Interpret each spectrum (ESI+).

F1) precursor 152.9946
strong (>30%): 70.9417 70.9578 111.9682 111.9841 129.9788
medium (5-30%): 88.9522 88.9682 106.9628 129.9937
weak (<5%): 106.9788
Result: Reads as inorganic or metal-containing ion. Estimated probability 0.80. Retention time: 18.1 min.

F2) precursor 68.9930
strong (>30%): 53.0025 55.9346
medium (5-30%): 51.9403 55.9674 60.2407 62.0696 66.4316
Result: Reads as inorganic or metal-containing ion. A better scan would help confirm this. Estimated probability 0.78. Retention time: 18.1 min.

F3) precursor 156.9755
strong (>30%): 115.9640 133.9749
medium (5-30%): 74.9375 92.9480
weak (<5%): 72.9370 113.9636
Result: Reads as inorganic or metal-containing ion. Estimated probability 0.80. Retention time: 18.1 min.

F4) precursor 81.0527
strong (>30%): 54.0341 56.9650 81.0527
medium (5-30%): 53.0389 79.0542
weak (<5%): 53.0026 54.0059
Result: No confident formula. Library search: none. Retention time: 18.1 min.

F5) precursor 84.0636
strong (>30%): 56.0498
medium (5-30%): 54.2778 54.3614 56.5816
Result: Likely formula C4H6N2 ([M+H]+, ion C4H7N2+). Likely class: Azoles. The selected precursor is its M+1 isotope peak. Estimated probability 0.92. Retention time: 18.1 min.

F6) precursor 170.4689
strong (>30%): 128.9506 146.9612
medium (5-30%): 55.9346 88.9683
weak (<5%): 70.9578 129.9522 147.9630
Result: Reads as inorganic or metal-containing ion. Estimated probability 0.80. Retention time: 18.1 min.

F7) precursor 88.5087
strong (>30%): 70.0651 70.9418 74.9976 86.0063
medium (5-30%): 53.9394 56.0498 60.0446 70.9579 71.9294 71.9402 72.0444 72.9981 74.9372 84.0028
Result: No confident formula. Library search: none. Retention time: 18.1 min.

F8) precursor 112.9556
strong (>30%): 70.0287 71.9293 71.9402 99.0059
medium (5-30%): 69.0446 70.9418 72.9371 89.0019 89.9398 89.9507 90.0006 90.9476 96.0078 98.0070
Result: Reads as inorganic or metal-containing ion. Estimated probability 0.80. Retention time: 18.1 min.

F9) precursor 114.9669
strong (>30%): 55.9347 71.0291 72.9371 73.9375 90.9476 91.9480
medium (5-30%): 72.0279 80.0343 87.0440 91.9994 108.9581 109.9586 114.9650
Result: Reads as inorganic or metal-containing ion. Estimated probability 0.80. Retention time: 18.1 min.

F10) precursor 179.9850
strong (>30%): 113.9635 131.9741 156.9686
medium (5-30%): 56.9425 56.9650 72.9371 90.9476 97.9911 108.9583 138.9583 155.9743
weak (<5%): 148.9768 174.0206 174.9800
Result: Reads as iron adduct ion (FeC5H6N3O+). Estimated probability 0.94. Retention time: 18.1 min.

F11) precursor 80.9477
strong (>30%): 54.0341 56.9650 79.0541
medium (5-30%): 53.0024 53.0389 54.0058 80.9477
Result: No confident formula. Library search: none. Retention time: 18.1 min.

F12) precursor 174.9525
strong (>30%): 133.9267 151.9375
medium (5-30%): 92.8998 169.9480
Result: Reads as inorganic or metal-containing ion. Estimated probability 0.80. Retention time: 18.1 min.

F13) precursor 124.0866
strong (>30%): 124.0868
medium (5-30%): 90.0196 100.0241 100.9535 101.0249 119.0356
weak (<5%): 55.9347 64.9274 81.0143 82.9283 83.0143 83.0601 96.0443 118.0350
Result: Ion formula probably C6H10N3+. This ion alone may not settle the call. Retention time: 18.1 min.

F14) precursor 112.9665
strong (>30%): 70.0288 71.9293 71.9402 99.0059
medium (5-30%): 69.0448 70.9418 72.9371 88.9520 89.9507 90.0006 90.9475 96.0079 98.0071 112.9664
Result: Reads as inorganic or metal-containing ion. Estimated probability 0.80. Retention time: 18.1 min.

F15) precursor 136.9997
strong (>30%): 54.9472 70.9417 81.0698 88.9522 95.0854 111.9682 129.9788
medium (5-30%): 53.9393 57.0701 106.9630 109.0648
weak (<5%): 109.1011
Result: Reads as inorganic or metal-containing ion. Estimated probability 0.80. Retention time: 18.1 min.

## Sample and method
Organism: Homo sapiens
Treatment: vegan diet
Extract: wet
Material: stool
Method: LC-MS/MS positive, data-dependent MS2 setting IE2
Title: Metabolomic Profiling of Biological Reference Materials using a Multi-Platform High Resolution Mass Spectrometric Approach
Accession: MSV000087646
